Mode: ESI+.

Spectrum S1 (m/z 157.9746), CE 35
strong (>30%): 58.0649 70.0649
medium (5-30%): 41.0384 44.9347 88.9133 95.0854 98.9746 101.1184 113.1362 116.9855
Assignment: Formula: undetermined. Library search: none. The spectrum may be mixed. Elutes at 782 s.

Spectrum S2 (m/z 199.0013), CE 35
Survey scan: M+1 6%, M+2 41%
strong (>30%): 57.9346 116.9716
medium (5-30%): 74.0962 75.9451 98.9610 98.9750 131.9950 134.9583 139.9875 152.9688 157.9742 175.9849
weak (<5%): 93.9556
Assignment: Likely inorganic or metal-containing ion. Elutes at 783 s.

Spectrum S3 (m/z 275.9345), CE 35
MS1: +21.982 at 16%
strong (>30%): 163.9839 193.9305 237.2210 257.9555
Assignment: Likely inorganic or metal-containing ion. Elutes at 782 s.

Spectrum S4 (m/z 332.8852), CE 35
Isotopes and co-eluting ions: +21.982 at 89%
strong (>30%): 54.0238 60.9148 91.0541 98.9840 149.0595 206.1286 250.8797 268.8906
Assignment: Likely inorganic or metal-containing ion. A better scan would help confirm this. Elutes at 784 s.

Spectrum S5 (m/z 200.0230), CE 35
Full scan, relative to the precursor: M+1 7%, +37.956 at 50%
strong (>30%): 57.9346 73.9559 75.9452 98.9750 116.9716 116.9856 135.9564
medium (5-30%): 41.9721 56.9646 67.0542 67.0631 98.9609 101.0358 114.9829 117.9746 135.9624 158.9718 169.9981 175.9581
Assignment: Likely inorganic or metal-containing ion. Elutes at 784 s.

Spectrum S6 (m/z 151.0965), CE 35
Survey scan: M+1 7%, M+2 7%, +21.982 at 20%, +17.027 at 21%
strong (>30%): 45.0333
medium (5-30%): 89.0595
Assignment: Tentatively Triethylene glycol, OCCOCCOCCO (C6H14O4, [M+H]+). Elutes at 784 s.
Possible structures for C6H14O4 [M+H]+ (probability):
- Triethylene glycol, OCCOCCOCCO (0.56)
- none of these (0.44)
Fragment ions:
- 45.0333: C2H5O+
- 89.0595: C4H9O2+ (loss of C2H6O2)

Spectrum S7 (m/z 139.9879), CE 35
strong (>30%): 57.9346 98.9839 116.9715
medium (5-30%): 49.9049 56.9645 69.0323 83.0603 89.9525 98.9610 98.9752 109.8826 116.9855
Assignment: Likely inorganic or metal-containing ion. The spectrum may be mixed. Elutes at 784 s.

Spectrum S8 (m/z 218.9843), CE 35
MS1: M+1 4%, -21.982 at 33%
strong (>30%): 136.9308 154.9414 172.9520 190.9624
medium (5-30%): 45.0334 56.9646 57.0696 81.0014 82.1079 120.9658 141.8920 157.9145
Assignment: Likely inorganic or metal-containing ion. Elutes at 783 s.

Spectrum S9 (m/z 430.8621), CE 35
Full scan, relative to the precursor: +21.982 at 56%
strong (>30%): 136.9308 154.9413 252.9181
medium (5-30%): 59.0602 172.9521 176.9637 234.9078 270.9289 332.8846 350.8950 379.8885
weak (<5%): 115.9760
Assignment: Likely inorganic or metal-containing ion. Elutes at 785 s.

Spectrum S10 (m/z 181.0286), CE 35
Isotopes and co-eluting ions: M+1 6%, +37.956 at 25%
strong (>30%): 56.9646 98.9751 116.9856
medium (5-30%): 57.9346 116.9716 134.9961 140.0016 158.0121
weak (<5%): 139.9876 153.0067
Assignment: Likely inorganic or metal-containing ion. Elutes at 784 s.

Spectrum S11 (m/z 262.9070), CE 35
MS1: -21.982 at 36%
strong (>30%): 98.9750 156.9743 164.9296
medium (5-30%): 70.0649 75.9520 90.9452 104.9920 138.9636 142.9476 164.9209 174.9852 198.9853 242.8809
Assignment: Likely inorganic or metal-containing ion. Elutes at 783 s.

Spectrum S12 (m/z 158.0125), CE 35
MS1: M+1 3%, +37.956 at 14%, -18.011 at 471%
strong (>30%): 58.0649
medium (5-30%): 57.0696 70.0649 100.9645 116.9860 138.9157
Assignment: Formula: undetermined. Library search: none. Elutes at 783 s.

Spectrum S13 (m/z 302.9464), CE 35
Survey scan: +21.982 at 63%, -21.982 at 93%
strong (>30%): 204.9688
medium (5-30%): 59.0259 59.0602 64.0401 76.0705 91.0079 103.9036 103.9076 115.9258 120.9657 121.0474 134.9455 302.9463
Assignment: Probably not a sample metabolite as such: salt cluster ion, C3H7O10PNa3+. Elutes at 783 s.

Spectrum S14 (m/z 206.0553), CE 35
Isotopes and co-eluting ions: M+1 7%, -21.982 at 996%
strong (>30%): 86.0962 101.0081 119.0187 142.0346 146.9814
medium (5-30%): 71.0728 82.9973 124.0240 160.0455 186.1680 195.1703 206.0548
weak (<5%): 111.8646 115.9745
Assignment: Tentative composition C5H14NNaO4P+. Elutes at 784 s.

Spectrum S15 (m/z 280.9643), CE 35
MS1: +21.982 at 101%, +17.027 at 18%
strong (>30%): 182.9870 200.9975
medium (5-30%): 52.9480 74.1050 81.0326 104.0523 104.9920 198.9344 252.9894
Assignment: Losses from the precursor: HPO3 to 200.9975, H3PO4 to 182.9870. Formula: undetermined. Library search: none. Elutes at 783 s.

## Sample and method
Organism or sample type: Homo sapiens
Acquired on: Thermo Orbitrap Fusion Lumos Tribrid
Health: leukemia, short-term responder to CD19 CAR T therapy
Method: HILIC positive mode
Treatment: untreated control
Material: CAR-T cells
Sample: outcome: Short term responders
Study: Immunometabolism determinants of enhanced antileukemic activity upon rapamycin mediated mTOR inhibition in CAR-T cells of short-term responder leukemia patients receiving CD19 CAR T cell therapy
